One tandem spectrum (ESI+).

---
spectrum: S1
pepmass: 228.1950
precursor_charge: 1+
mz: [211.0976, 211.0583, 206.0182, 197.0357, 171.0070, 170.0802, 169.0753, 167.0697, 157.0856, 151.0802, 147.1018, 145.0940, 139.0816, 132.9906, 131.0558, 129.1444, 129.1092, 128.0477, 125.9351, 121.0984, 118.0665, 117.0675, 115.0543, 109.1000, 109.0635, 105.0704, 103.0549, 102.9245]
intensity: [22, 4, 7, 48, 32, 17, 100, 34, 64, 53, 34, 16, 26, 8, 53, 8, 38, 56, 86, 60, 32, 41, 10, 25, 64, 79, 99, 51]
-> Best ion formula, uncertain: C13H26NO2+. Much of the strong signal is not assigned to this ion. Retention time: 710 s.

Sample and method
Study organism: Environmental
Instrument: Agilent 6545 LC/Q-TOF
Treatment: Clofazimine
Medium: GAM medium
Dataset: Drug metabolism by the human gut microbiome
Keywords: Human microbiome, drug metabolism
